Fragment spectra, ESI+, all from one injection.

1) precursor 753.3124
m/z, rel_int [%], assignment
300.137, 100, 
328.132, 46, 
229.064, 45, 
203.084, 43, 
426.185, 25, 
155.027, 17, C6H7N2OS+
301.141, 14, 
172.042, 9, C7H10NO2S+
329.135, 7, 
427.187, 7, 
98.005, 6, C4H4NS+
250.159, 5, C15H24NS+
302.136, 5, 
230.067, 5, 
185.074, 5, C8H13N2OS+
154.031, 4, C7H8NOS+
204.087, 4, 
Assignment: Tentatively CC(C)C(NC(=O)N(C)Cc1csc(C(C)(O)CO)n1)C(=O)NC(Cc1ccccc1)CC(O)C(Cc1ccccc1)NC(=O)OCc1cncs1 (C37H48N6O7S2, [M+H]+). Class: Carboxylic acids and derivatives. It comes off at 4.9 min.
Ranked candidates for C37H48N6O7S2 [M+H]+: CC(C)C(NC(=O)N(C)Cc1csc(C(C)(O)CO)n1)C(=O)NC(Cc1ccccc1)CC(O)C(Cc1ccccc1)NC(=O)OCc1cncs1 63% | CC(C)C(NC(=O)N(C)Cc1csc(C(C)(C)OO)n1)C(=O)NC(Cc1ccccc1)CC(O)C(Cc1ccccc1)NC(=O)OCc1cncs1 8% | none of these 29%

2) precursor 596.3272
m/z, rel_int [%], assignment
420.188, 100, C24H26N3O4+
156.010, 83, C6H6NO2S+
284.143, 59, 
263.174, 46, C15H23N2O2+
155.026, 38, C6H7N2OS+
285.195, 37, C18H25N2O+
84.080, 34, C5H10N+
261.158, 33, C15H21N2O2+
213.068, 32, 
250.159, 29, C18H20N+
260.151, 29, C10H22N5OS+
259.143, 27, C15H19N2O2+
416.164, 25, 
421.193, 25, 
268.168, 25, 
187.090, 25, C8H15N2OS+
312.137, 22, 
407.217, 18, C26H31O4+
202.159, 18, C14H20N+
410.244, 17, 
245.164, 17, C15H21N2O+
172.006, 17, C6H6NO3S+
437.191, 13, 
129.069, 12, C10H9+
140.015, 12, C6H6NOS+
286.199, 11, 
285.145, 11, 
108.043, 10, C6H6NO+
Assignment: Tentatively CC(C)C(NC(=O)N(C)Cc1csc(C(C)(C)O)n1)C(=O)NC(Cc1ccccc1)CC(O)C(N)Cc1ccccc1 (C32H45N5O4S, [M+H]+). This scan alone may not settle the call. It comes off at 4.4 min.
Ranked candidates for C32H45N5O4S [M+H]+: CC(C)C(NC(=O)N(C)Cc1csc(C(C)(C)O)n1)C(=O)NC(Cc1ccccc1)CC(O)C(N)Cc1ccccc1 51% | CC(C)C1=NC(CN(C)C(=O)NC(C(=O)NC(Cc2ccccc2)CC(O)C(N)Cc2ccccc2)C(C)C)=CS1=O 3% | CC(C)c1scc(CN(C)C(=O)NC(C(=O)NC(Cc2ccccc2)CC(O)C(N)Cc2ccccc2)C(C)C)[n+]1[O-] 3% | none of these 43%

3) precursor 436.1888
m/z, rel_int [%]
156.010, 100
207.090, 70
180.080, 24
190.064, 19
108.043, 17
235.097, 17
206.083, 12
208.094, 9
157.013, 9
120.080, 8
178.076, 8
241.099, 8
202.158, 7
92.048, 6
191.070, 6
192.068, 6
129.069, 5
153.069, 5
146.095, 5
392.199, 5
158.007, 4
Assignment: Fragments with one fitting formula: 129.069 C10H9+, 120.080 C8H10N+, 92.048 C6H6N+. Formula candidates: C21H30N3O5S+, score 0.16. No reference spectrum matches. It comes off at 5.1 min.

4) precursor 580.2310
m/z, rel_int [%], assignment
156.010, 100, C6H6NO2S+
407.217, 61, 
202.158, 44, C14H20N+
245.164, 38, C15H21N2O+
172.005, 33, C6H6NO3S+
334.128, 21, 
406.209, 20, C24H28N3O3+
113.059, 19, C6H9O2+
424.190, 19, C25H30NO3S+
69.032, 15, C4H5O+
257.095, 13, 
261.157, 13, C15H21N2O2+
389.202, 13, 
108.044, 12, C6H6NO+
392.199, 12, 
146.095, 12, C10H12N+
241.100, 12, 
260.149, 11, C12H22NO5+
408.219, 11, 
129.068, 10, C10H9+
218.155, 9, C11H24NOS+
84.079, 8, C5H10N+
129.055, 8, 
416.162, 8, 
253.191, 8, C14H25N2O2+
124.039, 8, C6H6NO2+
147.064, 7, C6H11O4+
263.175, 7, C15H23N2O2+
Assignment: Best ion formula, uncertain: C27H38N3O9S+. It comes off at 4.3 min.

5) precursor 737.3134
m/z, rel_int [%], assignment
284.141, 100, 
312.136, 53, 
187.089, 47, C8H15N2OS+
213.068, 45, 
426.183, 21, 
156.047, 19, C7H10NOS+
285.145, 16, 
155.025, 10, C6H7N2OS+
313.138, 9, 
266.130, 7, C13H20N3OS+
427.186, 6, 
214.071, 5, 
188.091, 5, 
169.078, 5, C8H13N2S+
Assignment: Tentatively Hydroxy Ritonavir, CC(C)C(NC(=O)N(C)Cc1csc(C(C)(C)O)n1)C(=O)NC(Cc1ccccc1)CC(O)C(Cc1ccccc1)NC(=O)OCc1cncs1 (C37H48N6O6S2, [M+H]+). It comes off at 5.2 min.
Ranked candidates for C37H48N6O6S2 [M+H]+: Hydroxy Ritonavir, CC(C)C(NC(=O)N(C)Cc1csc(C(C)(C)O)n1)C(=O)NC(Cc1ccccc1)CC(O)C(Cc1ccccc1)NC(=O)OCc1cncs1 67% | none of these 33%

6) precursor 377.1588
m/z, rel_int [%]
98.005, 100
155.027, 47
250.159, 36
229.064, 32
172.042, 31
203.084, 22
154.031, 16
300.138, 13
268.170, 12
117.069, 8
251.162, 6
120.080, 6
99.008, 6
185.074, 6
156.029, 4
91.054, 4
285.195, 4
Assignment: Fragments with one fitting formula: 120.080 C8H10N+, 117.069 C9H9+. Formula: undetermined. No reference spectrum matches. It comes off at 4.9 min.

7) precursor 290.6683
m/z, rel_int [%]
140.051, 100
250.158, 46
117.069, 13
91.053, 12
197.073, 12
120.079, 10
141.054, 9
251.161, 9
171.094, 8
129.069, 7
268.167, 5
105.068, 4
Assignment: Formula: undetermined. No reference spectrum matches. It comes off at 5.1 min.

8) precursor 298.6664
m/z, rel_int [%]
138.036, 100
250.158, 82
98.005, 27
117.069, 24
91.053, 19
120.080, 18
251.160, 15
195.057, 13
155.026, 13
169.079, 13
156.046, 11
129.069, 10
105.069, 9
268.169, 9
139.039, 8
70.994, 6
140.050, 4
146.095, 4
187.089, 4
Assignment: Fragments with one fitting formula: 91.053 C7H7+. Formula: undetermined. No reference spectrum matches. It comes off at 4.3 min.

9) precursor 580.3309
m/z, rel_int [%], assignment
197.073, 100, C9H13N2OS+
268.147, 99, 
171.094, 52, C8H15N2S+
250.158, 47, 
140.051, 46, C7H10NS+
285.195, 40, C18H25N2O+
296.142, 32, 
410.242, 18, 
269.151, 16, 
198.076, 11, 
392.232, 9, 
375.207, 8, 
251.160, 8, 
286.198, 8, 
172.096, 6, 
199.069, 6, 
411.247, 6, 
297.144, 5, 
266.131, 5, 
195.057, 5, C9H11N2OS+
120.080, 4, C8H10N+
Assignment: Tentatively CC(C)c1nc(CN(C)C(=O)NC(C(=O)NC(Cc2ccccc2)CC(O)C(N)Cc2ccccc2)C(C)C)cs1 or a related isomer (C32H45N5O3S, [M+H]+). Class: Carboxylic acids and derivatives. It comes off at 5.1 min.
Ranked candidates for C32H45N5O3S [M+H]+: CC(C)c1nc(CN(C)C(=O)NC(C(=O)NC(Cc2ccccc2)CC(O)C(N)Cc2ccccc2)C(C)C)cs1 48% | none of these 52%

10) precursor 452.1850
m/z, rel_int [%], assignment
156.010, 100, C6H6NO2S+
207.091, 64, C14H11N2+
235.097, 25, C10H19O4S+
180.080, 16, 
108.043, 14, C6H6NO+
190.064, 12, 
241.100, 12, 
206.085, 11, C11H14N2S+•
218.153, 8, C14H20NO+
136.074, 7, C8H10NO+
178.076, 7, 
92.049, 7, C6H6N+
157.014, 5, 
208.092, 5, 
158.009, 5, 
192.068, 5, C7H14NO3S+
408.196, 5, 
153.070, 4, C12H9+
162.090, 4, C10H12NO+
191.072, 4, C8H15O3S+
Assignment: C21H30N3O6S+; most likely C21H29N3O6S as [M+H]+. No structure assigned. Class: Benzene and substituted derivatives. This scan alone may not settle the call. It comes off at 4.5 min.
Ranked candidates for C21H29N3O6S [M+H]+: CC(C)CN(CC(O)C(Cc1ccc(O)cc1)NC(=O)O)S(=O)(=O)c1ccc(N)cc1 (in silico) 10% | none of these 90%

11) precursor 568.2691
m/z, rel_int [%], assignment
156.010, 100, C6H6NO2S+
245.164, 29, C15H21N2O+
392.199, 24, 
241.100, 19, 
202.158, 12, C14H20N+
157.013, 9, 
108.043, 8, C6H6NO+
129.069, 8, C10H9+
261.159, 6, 
393.202, 6, 
246.167, 5, 
189.101, 5, C11H13N2O+
418.179, 5, C26H28NO2S+
120.080, 5, C8H10N+
158.007, 4, C5H4NO5+
146.095, 4, C10H12N+
Assignment: C27H42N3O8S+; most likely C27H41N3O8S as [M+H]+. No structure assigned. It comes off at 4.4 min.

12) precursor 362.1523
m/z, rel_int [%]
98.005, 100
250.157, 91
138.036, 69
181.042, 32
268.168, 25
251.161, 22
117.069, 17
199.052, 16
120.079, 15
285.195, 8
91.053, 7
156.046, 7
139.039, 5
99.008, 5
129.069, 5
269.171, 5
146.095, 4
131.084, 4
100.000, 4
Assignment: Fragments with one fitting formula: 120.079 C8H10N+, 117.069 C9H9+. Formula: undetermined. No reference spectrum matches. It comes off at 5.0 min.

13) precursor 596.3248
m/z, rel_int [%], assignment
180.101, 100, C10H14NO2+
303.168, 62, C17H23N2O3+
304.172, 20, 
181.105, 15, 
344.172, 14, 
468.246, 11, C30H34N3S+
343.162, 9, C19H23N2O4+
250.158, 6, 
345.179, 6, C19H25N2O4+
187.089, 5, C8H15N2OS+
470.259, 5, C30H36N3S+
124.076, 5, 
593.335, 5, 
164.066, 4, C4H10N3O4+
469.246, 4, 
Assignment: Tentatively CC(C)C(NC(=O)N(C)Cc1csc(C(C)(C)O)n1)C(=O)NC(Cc1ccccc1)CC(O)C(N)Cc1ccccc1 (C32H45N5O4S, [M+H]+). It comes off at 5.2 min.
Ranked candidates for C32H45N5O4S [M+H]+: CC(C)C(NC(=O)N(C)Cc1csc(C(C)(C)O)n1)C(=O)NC(Cc1ccccc1)CC(O)C(N)Cc1ccccc1 68% | none of these 32%

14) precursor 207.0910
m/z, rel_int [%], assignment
205.075, 100, 
207.090, 94, C14H11N2+ precursor
180.080, 92, C13H10N+ loss of HCN
190.065, 81, C14H8N+ loss of NH3
192.068, 61, C13H8N2+•
191.071, 44, C14H9N+•
165.070, 40, C13H9+ loss of CH2N2
152.061, 39, C12H8+•
179.072, 37, C13H9N+•
178.064, 24, C13H8N+ loss of CH3N
153.068, 23, C12H9+ loss of C2H2N2
163.054, 21, C13H7+ loss of CH4N2
151.053, 19, C12H7+ loss of C2H4N2
169.065, 14, 
140.051, 12, 
166.070, 11, 
181.081, 11, 
193.073, 10, 
177.058, 9, 
196.075, 8, 
155.054, 7, 
141.056, 6, 
154.068, 5, 
168.052, 5, 
164.057, 5, 
Assignment: Composition C14H11N2+; not identified further. May be an in-source fragment. It comes off at 4.7 min.

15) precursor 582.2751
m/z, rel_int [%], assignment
250.159, 100, C18H20N+
426.185, 47, C28H28NOS+
98.005, 44, C4H4NS+
169.079, 28, C8H13N2S+
268.169, 26, 
365.168, 26, 
347.158, 24, C18H23N2O5+
311.175, 23, 
251.162, 21, 
382.195, 16, 
427.188, 15, 
481.262, 13, C27H37N4O2S+
120.080, 13, C8H10N+
129.101, 12, C6H13N2O+
285.195, 9, 
266.154, 7, 
366.172, 7, 
408.174, 7, C28H26NS+
348.160, 7, 
217.079, 7, 
507.242, 6, 
117.069, 6, C9H9+
269.172, 6, 
525.253, 5, 
312.179, 5, 
383.197, 5, 
482.265, 5, 
410.244, 5, 
Assignment: Tentatively CNC(=O)NC(C(=O)NC(Cc1ccccc1)CC(O)C(Cc1ccccc1)NC(=O)OCc1cncs1)C(C)C (C30H39N5O5S, [M+H]+). Class: Carboxylic acids and derivatives. It comes off at 4.8 min.
Ranked candidates for C30H39N5O5S [M+H]+: CNC(=O)NC(C(=O)NC(Cc1ccccc1)CC(O)C(Cc1ccccc1)NC(=O)OCc1cncs1)C(C)C 65% | none of these 35%

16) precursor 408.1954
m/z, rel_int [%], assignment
156.010, 100, C6H6NO2S+
125.105, 33, C7H13N2+
108.043, 17, C6H6NO+
390.186, 16, 
146.060, 14, C9H8NO+
120.080, 13, C8H10N+
234.169, 12, C11H24NO4+
146.095, 11, C10H12N+
286.158, 11, 
126.090, 11, C7H12NO+
241.096, 10, C14H13N2O2+
166.084, 9, C9H12NO2+
337.122, 9, 
371.212, 8, 
140.017, 8, 
185.130, 7, 
154.122, 6, C9H16NO+
145.064, 6, C10H9O+
353.198, 6, 
351.141, 6, 
391.193, 6, 
213.163, 6, C16H21+
135.101, 6, C6H15O3+
285.057, 6, 
147.077, 5, 
129.068, 5, C10H9+
188.070, 5, C11H10NO2+
388.254, 5, 
Assignment: Tentatively CC(C)(O)CN(CC(O)C(N)Cc1ccccc1)S(=O)(=O)c1ccc(N)cc1 (C20H29N3O4S, [M+H]+). This scan alone may not settle the call. It comes off at 4.6 min.
Ranked candidates for C20H29N3O4S [M+H]+: CC(C)(O)CN(CC(O)C(N)Cc1ccccc1)S(=O)(=O)c1ccc(N)cc1 57% | none of these 43%

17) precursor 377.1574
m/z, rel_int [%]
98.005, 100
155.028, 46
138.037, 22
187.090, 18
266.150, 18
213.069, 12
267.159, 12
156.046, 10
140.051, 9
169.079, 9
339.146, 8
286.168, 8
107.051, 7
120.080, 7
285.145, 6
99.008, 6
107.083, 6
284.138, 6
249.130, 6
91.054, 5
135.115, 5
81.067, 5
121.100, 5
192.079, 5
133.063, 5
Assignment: Fragments with one fitting formula: 121.100 C9H13+, 120.080 C8H10N+, 91.054 C7H7+. Formula: undetermined. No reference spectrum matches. It comes off at 4.8 min.

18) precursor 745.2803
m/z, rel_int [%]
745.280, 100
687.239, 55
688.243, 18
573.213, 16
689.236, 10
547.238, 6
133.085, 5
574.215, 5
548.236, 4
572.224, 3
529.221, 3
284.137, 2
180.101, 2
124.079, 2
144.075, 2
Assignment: Best ion formula, uncertain: C36H46N6NaO6S2+. It comes off at 5.0 min.

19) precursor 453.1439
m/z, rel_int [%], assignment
223.086, 100, 
251.093, 31, C13H16ClN2O+
196.075, 30, C13H10NO+
194.072, 28, C11H13ClN+
224.090, 19, 
205.075, 17, 
206.061, 14, 
195.087, 11, 
168.080, 10, C12H10N+
222.079, 10, 
178.065, 9, C13H8N+
197.079, 7, 
252.093, 6, 
207.067, 4, 
208.064, 4, 
Assignment: Tentatively CCCCc1nc(Cl)c(C(=O)O)n1Cc1ccc(-c2ccc(O)cc2-c2nn[nH]n2)cc1 or a related isomer (C22H21ClN6O3, [M+H]+). Class: Benzene and substituted derivatives. It comes off at 4.7 min.
Ranked candidates for C22H21ClN6O3 [M+H]+: CCCCc1nc(Cl)c(C(=O)O)n1Cc1ccc(-c2ccccc2-c2nn[nH]n2)c(O)c1 (in silico) 9% | CCCCc1nc(Cl)c(C(=O)O)n1Cc1ccc(-c2ccc(O)cc2-c2nn[nH]n2)cc1 8% | CCCCc1nc(Cl)c(C(=O)O)n1Cc1ccc(-c2cc(O)ccc2-c2nn[nH]n2)cc1 (in silico) 4% | none of these 79%

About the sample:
Organism or sample type: Homo sapiens
Acquired on: maXis
Study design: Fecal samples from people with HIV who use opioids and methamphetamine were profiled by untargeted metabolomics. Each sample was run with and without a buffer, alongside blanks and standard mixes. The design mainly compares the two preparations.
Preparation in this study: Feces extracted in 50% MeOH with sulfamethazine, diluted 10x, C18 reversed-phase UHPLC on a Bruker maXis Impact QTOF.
Sample metadata: clinical group: HIV infection with opioid and methamphetamine addiction; extract: 50% methanol; treatment: no buffer; method: C18 RP-UHPLC, Bruker maXis Impact; material: feces
Data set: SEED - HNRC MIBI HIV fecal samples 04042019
Tags: CMI, SEED, HIV, fecal, Human
MassIVE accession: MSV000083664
